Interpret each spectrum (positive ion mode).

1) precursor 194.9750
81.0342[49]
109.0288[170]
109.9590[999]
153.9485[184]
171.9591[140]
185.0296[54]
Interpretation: Likely inorganic or metal-containing ion. RT 0.9 min.

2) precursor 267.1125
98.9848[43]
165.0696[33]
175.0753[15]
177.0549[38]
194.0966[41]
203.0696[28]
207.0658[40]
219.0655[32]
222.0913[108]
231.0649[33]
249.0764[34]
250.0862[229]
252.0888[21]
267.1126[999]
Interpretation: Precursor loses NH3 to 250.0862, CH3NO to 222.0913. Tentative formulas, best first: C16H15N2O2+ 0.59. Top candidate: [M+H]+ of C16H14N2O2. If C16H15N2O2+: assigned ions: 250.0862 C16H12NO2+, 222.0913 C15H12NO+, 194.0966 C14H12N+, 175.0753 C11H11O2+, 165.0696 C13H9+. RT 0.6 min.

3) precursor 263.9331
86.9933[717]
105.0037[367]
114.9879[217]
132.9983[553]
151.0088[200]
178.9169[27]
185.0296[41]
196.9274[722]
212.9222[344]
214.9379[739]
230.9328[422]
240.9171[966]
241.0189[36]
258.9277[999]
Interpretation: Likely inorganic or metal-containing ion. RT 0.9 min.

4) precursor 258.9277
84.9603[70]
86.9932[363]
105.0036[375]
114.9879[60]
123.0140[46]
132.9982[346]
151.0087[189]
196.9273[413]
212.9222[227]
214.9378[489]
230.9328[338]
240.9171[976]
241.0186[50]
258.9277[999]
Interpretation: Likely inorganic or metal-containing ion. RT 0.9 min.

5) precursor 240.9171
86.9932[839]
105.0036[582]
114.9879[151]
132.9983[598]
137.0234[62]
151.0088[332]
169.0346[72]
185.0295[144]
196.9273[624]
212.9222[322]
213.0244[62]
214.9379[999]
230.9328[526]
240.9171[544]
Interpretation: Precursor loses CO to 212.9222, CO2 to 196.9273. RT 0.9 min.

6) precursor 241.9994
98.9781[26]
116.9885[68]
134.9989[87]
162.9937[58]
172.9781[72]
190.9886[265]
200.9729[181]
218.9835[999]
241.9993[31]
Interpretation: Likely inorganic or metal-containing ion. RT 0.8 min.

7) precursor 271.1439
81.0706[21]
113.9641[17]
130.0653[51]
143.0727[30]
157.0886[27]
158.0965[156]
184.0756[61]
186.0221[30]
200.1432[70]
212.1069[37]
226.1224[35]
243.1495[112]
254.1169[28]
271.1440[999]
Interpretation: Precursor loses NH3 to 254.1169, CO to 243.1495, CH3NO to 226.1224. By mass alone: 158.0965 C11H12N+, 130.0653 C9H8N+. RT 0.6 min.

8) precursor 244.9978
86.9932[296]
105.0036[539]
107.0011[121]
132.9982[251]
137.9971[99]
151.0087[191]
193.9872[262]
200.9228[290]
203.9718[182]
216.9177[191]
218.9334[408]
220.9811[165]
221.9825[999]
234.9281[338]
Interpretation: Likely inorganic or metal-containing ion. A better scan would help confirm this. RT 0.8 min.

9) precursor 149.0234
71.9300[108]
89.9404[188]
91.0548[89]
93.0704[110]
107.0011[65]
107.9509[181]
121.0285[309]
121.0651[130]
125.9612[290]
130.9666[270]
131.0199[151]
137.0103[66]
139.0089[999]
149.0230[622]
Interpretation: Tentative composition C8H5O3+. Much of the strong signal is not assigned to this ion. RT 0.8 min.

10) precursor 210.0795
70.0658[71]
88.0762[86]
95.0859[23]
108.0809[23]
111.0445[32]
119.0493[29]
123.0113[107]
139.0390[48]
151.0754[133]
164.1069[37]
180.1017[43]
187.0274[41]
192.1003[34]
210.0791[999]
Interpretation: Tentative composition C7H16NO4S+. RT 0.8 min.

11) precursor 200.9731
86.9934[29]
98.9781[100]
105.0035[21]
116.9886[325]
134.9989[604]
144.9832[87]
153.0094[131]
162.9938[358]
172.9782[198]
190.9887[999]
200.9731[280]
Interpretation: Likely calcium adduct ion: CaC8H3NO3+. RT 0.9 min.

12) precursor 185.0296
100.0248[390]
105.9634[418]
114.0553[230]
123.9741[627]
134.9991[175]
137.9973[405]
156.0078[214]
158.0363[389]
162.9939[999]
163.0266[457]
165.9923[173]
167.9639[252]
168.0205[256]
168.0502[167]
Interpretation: By mass alone: 114.0553 C5H8NO2+. RT 0.9 min.

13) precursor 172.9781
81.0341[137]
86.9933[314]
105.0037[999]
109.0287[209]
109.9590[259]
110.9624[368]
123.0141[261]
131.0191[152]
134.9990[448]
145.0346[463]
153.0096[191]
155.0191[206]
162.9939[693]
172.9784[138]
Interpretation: Unknown. RT 0.8 min.

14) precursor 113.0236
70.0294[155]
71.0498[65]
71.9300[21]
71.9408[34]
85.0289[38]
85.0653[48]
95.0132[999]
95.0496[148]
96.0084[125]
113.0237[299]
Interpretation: [M+H]+ of C5H4O3, probably 2-Furoic acid, O=C(O)c1ccco1. RT 0.7 min.
Candidates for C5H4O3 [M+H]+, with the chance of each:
0.82 2-Furoic acid, O=C(O)c1ccco1
0.03 3-Furoic acid, O=C(O)c1ccoc1
0.15 none of these
Peak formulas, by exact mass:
113.0237 = precursor
95.0132 = C5H3O2+

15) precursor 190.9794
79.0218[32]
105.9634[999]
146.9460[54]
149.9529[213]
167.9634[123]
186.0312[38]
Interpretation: Likely inorganic or metal-containing ion. RT 0.9 min.

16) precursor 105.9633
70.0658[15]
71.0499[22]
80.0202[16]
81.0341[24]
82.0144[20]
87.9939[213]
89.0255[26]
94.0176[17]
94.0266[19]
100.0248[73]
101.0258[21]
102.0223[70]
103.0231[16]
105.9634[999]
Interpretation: No confident match or formula. RT 0.9 min.

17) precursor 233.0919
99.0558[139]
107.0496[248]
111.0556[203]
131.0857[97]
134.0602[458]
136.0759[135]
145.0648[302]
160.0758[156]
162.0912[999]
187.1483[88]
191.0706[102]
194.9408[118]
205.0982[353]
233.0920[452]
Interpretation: Tentative composition C12H13N2O3+. RT 0.6 min.
Peak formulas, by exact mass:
233.0920 = precursor
205.0982 = C11H13N2O2+
191.0706 = C11H11O3+
162.0912 = C10H12NO+
160.0758 = C10H10NO+
145.0648 = C10H9O+
136.0759 = C8H10NO+
134.0602 = C8H8NO+
131.0857 = C10H11+
111.0556 = C5H7N2O+
107.0496 = C7H7O+
99.0558 = C4H7N2O+

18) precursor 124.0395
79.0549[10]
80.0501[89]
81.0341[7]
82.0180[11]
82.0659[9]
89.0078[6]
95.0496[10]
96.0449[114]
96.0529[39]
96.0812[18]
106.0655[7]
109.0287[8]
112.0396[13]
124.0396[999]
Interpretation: Ion C6H6NO2+, likely [M+H]+ of C6H5NO2; structure open. Class: Pyridines and derivatives. RT 0.8 min.
Candidates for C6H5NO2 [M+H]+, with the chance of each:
0.27 nicotinic acid, O=C(O)c1cccnc1
0.05 Isonicotinic acid, O=C(O)c1ccncc1
0.68 none of these
Peak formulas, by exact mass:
124.0396 = precursor
96.0449 = C5H6NO+
81.0341 = C5H5O+
80.0501 = C5H6N+

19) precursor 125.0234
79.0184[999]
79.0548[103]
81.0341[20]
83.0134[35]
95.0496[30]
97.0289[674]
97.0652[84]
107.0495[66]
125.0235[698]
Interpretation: Ion C6H5O3+, likely [M+H]+ of C6H4O3; structure open. RT 0.7 min.
Candidates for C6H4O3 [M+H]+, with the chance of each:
0.12 2,5-Furandicarboxaldehyde, O=Cc1ccc(C=O)o1
0.04 6-oxopyran-3-carbaldehyde, O=Cc1ccc(=O)oc1
0.04 2-(5-oxofuran-2-ylidene)acetaldehyde, O=CC=C1C=CC(=O)O1
0.03 7,8-dioxabicyclo[4.2.0]octa-1,3,5-trien-2-ol, Oc1cccc2ooc12
0.77 none of these
Peak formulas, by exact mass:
125.0235 = precursor
97.0289 = C5H5O2+
79.0184 = C5H3O+

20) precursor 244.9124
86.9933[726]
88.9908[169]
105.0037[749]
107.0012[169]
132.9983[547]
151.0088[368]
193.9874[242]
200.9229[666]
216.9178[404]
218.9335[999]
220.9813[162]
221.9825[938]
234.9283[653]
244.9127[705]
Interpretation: Precursor loses CO to 216.9178, CO2 to 200.9229. RT 0.9 min.

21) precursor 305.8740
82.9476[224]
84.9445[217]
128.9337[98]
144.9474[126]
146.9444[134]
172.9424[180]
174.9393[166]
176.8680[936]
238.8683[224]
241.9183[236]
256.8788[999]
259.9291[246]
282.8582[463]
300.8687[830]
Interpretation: Likely inorganic or metal-containing ion. RT 0.9 min.

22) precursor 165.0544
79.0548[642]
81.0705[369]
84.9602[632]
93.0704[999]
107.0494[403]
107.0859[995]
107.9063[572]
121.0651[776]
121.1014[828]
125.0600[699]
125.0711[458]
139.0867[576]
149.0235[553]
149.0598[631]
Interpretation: Precursor loses CO2 to 121.0651, C3H2O3 to 79.0548. By mass alone: 125.0600 C7H9O2+, 121.0651 C8H9O+, 107.0494 C7H7O+, 93.0704 C7H9+, 81.0705 C6H9+, 79.0548 C6H7+. RT 0.6 min.

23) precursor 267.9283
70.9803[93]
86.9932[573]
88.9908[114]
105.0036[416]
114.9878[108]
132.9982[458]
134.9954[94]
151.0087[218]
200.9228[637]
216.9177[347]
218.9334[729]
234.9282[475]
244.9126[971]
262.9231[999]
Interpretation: Likely inorganic or metal-containing ion. RT 0.9 min.

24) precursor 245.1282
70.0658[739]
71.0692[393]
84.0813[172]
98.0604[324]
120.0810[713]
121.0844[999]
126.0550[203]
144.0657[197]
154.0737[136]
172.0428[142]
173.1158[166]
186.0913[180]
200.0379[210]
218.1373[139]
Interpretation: Likely cyclo(L-Phe-D-Pro), O=C1NC(Cc2ccccc2)C(=O)N2CCCC12 or a close isomer (C14H16N2O2, [M+H]+). Much of the strong signal is not assigned to this ion. RT 0.6 min.

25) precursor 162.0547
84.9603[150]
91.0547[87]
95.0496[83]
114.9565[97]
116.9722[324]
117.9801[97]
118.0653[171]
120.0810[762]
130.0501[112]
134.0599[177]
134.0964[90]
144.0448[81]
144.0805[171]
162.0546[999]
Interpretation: Ion formula C9H8NO2+; adduct and structure open. RT 0.6 min.

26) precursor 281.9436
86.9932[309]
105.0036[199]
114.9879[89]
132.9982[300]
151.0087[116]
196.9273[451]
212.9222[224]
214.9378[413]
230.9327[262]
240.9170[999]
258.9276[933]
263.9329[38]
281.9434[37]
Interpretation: Likely inorganic or metal-containing ion. RT 0.9 min.

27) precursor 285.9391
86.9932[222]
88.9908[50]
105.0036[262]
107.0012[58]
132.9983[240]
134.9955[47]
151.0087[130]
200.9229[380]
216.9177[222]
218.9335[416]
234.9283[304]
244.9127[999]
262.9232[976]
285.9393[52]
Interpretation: Likely inorganic or metal-containing ion. RT 0.9 min.

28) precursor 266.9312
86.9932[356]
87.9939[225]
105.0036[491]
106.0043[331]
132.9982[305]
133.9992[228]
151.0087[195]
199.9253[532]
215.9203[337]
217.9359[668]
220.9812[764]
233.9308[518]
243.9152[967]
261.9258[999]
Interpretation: Likely inorganic or metal-containing ion. RT 0.9 min.

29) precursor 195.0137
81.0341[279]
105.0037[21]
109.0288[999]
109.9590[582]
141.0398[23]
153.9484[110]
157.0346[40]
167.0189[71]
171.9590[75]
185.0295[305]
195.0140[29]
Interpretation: No annotation. RT 0.9 min.

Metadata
Organism listed for the study: Streptomyces
Instrument: Q Exactive
Study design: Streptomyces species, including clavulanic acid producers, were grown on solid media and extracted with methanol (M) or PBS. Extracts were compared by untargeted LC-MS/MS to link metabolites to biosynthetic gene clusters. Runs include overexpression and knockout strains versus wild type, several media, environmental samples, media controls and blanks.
Sample: extract: methanol; genotype: wild type
Dataset: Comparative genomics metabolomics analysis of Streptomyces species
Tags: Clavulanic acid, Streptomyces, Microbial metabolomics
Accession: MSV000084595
